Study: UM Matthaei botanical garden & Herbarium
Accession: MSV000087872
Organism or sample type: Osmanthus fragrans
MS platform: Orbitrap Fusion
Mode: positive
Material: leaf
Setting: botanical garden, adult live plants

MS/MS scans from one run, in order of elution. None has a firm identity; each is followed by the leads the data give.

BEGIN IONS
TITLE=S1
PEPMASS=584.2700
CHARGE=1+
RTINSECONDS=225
151.039 55 C8H7O3+
165.054 100 C9H9O3+
193.049 23 C10H9O4+
205.225 5
211.061 14
225.076 52 C11H13O5+
319.949 6
352.253 6
END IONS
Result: Best ion formula, uncertain: C28H42NO12+.

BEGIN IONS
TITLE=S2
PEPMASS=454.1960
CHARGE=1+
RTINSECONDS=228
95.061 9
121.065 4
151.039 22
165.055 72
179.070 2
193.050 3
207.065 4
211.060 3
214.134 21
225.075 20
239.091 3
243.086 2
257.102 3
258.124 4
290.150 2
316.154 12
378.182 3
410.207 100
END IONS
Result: Precursor loses CO2 to 410.207. By mass alone: 95.061 C5H7N2+.

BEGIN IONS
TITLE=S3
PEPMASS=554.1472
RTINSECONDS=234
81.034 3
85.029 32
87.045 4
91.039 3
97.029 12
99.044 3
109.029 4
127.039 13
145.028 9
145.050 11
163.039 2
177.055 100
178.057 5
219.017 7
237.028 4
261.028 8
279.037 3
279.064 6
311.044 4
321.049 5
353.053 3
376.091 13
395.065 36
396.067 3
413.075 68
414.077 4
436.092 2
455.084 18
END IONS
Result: By mass alone: 145.050 C6H9O4+, 127.039 C6H7O3+, 97.029 C5H5O2+, 85.029 C4H5O2+.

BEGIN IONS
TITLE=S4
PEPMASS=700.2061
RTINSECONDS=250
97.029 2
119.050 2
137.060 3
147.044 39 C9H7O2+
189.091 2
266.082 2
294.085 8
333.048 2
338.102 4 C19H16NO5+
347.107 91 C25H15O2+
353.107 5 C13H21O11+
361.089 100 C16H18NaO8+
362.105 85 C12H21NNaO10+
363.115 2
381.070 5
531.158 3
693.209 7
END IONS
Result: Best ion formula, uncertain: C28H39NNaO18+. Another ion of the same compound would help confirm this.

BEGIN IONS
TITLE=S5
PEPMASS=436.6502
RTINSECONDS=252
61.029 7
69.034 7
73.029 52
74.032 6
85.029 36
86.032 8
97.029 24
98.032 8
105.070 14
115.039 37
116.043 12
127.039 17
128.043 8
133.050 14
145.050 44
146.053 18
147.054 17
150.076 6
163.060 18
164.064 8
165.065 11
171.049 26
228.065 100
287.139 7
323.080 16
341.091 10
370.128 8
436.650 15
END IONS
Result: By mass alone: 163.060 C6H11O5+, 150.076 C5H12NO4+, 145.050 C6H9O4+, 133.050 C5H9O4+, 127.039 C6H7O3+, 115.039 C5H7O3+, 105.070 C8H9+, 97.029 C5H5O2+, 85.029 C4H5O2+. Commonly read as 163.060 (hexose oxonium), though other structures fit.

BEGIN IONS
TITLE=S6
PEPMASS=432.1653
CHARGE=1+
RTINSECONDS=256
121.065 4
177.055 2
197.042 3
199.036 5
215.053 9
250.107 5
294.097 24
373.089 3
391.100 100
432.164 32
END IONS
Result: Best ion formula, uncertain: C22H26NO8+. This scan alone may not settle the call. Much of the strong signal is not assigned to this ion.

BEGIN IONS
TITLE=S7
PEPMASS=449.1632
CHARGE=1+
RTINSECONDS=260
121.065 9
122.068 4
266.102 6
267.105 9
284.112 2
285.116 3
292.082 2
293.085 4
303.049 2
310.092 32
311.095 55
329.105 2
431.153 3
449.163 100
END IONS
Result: By mass alone: 121.065 C8H9O+.

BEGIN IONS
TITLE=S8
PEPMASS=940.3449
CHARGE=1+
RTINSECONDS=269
71.050 4
85.029 6 C4H5O2+
129.055 4 C6H9O3+
163.039 100 C9H7O3+
181.050 3
255.102 9 C16H15O3+
273.112 84 C16H17O4+
291.122 4 C16H19O5+
325.092 37 C15H17O8+
END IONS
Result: Ion C43H58NO22+, likely [M+NH4]+ of C43H54O22; structure open.

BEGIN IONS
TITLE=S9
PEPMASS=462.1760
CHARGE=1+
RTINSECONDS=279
121.065 12 C8H9O+
264.086 2
266.102 12 C13H16NO5+ (loss of C10H12O4)
292.081 7 C14H14NO6+ (loss of C9H14O3)
310.092 100 C14H16NO7+ (loss of C9H12O2)
324.107 6 C15H18NO7+ (loss of C8H10O2)
430.150 5 C22H24NO8+ (loss of CH4O)
462.175 80 C23H28NO9+ (precursor)
END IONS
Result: Composition C23H28NO9+; not identified further. Class: Organooxygen compounds. This scan alone may not settle the call.

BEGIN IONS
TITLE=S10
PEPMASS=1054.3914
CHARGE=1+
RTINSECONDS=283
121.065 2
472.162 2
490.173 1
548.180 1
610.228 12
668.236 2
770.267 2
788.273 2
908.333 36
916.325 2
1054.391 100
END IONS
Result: Precursor loses C6H10O4 to 908.333. By mass alone: 121.065 C8H9O+.

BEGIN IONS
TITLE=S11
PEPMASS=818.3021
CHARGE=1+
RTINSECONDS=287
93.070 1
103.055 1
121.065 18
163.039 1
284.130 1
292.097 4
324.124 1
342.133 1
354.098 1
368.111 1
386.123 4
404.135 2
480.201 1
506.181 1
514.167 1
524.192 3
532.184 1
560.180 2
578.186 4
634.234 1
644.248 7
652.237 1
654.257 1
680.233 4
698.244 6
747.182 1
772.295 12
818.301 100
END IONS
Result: Precursor loses CH2O2 to 772.295. By mass alone: 121.065 C8H9O+.

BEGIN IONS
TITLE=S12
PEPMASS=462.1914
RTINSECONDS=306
93.070 1
121.065 28 C8H9O+
176.070 1
178.086 1
204.065 3 C11H10NO3+
222.076 4 C11H12NO4+
298.143 1
310.107 1
324.123 5 C19H18NO4+ (loss of C8H10O2)
342.133 29 C19H20NO5+ (loss of C8H8O)
462.191 100 C27H28NO6+ (precursor)
END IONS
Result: Best ion formula, uncertain: C27H28NO6+.

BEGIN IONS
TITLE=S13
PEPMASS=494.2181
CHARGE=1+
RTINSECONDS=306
121.065 42 C8H9O+
178.086 2
222.076 17 C11H12NO4+
236.092 2
298.143 2
324.123 3 C19H18NO4+ (loss of C9H14O3)
342.133 60 C19H20NO5+ (loss of C9H12O2)
356.149 3 C20H22NO5+ (loss of C8H10O2)
374.160 21 C20H24NO6+ (loss of C8H8O)
462.191 5 C27H28NO6+ (loss of CH4O)
494.217 100 C28H32NO7+ (precursor)
END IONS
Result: Best ion formula, uncertain: C28H32NO7+.

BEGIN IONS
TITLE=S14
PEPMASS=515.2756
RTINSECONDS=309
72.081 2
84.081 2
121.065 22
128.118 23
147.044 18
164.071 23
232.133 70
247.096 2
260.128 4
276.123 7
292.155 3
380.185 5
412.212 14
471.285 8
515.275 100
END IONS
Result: Precursor loses CO2 to 471.285. By mass alone: 128.118 C6H14N3+, 121.065 C8H9O+.

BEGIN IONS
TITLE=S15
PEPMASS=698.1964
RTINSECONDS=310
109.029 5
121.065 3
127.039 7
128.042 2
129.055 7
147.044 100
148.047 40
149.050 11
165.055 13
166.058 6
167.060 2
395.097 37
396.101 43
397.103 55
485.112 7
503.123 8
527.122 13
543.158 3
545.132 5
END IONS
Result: Candidate ion formulas, none certain: C34H33N3NaO12+ (score 0.17, explains 91%). By mass alone: 129.055 C6H9O3+, 127.039 C6H7O3+.

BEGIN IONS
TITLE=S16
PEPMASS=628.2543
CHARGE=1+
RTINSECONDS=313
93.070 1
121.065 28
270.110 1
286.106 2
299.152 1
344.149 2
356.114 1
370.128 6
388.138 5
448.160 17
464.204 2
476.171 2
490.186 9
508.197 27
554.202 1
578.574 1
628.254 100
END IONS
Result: Candidate ion formulas, none certain: C36H38NO9+ (score 0.64, explains 94%). Assuming C36H38NO9+: fragment formulas: 508.197 C28H30NO8+, 490.186 C28H28NO7+, 476.171 C27H26NO7+, 448.160 C22H26NO9+, 388.138 C20H22NO7+, 370.128 C20H20NO6+, 356.114 C19H18NO6+, 344.149 C19H22NO5+, 121.065 C8H9O+.

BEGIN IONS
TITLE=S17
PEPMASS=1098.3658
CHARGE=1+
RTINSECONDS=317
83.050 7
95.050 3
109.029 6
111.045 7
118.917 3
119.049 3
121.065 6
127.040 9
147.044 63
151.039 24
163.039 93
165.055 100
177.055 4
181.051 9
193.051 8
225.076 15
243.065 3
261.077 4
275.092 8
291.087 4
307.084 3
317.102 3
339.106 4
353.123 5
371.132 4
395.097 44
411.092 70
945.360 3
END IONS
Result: By mass alone: 127.040 C6H7O3+, 121.065 C8H9O+.

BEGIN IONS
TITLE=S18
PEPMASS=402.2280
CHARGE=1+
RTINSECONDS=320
58.922 1
93.070 3 C7H9+
119.086 2 C9H11+
121.065 38 C8H9O+
126.945 2
147.845 2
205.762 2
208.098 13 C11H14NO3+ (loss of C12H18O2)
222.076 6 C11H12NO4+ (loss of C12H20O)
282.170 7 C15H24NO4+ (loss of C8H8O)
328.121 2
328.156 6
402.228 100 C23H32NO5+ (precursor)
END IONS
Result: Best ion formula, uncertain: C23H32NO5+.

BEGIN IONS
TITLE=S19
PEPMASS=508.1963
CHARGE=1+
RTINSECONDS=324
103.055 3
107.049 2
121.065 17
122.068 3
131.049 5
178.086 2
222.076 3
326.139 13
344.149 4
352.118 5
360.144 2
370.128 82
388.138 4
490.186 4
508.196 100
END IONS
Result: Candidate ion formulas, none certain: C20H34N3O10S+ (score 0.69, explains 100%). If right, neutral C20H33N3O10S, [M+H]+. Assuming C20H34N3O10S+: main product ions: 490.186 C20H32N3O9S+, 388.138 C12H26N3O9S+, 370.128 C12H24N3O8S+, 352.118 C12H22N3O7S+, 131.049 C9H7O+, 121.065 C8H9O+.
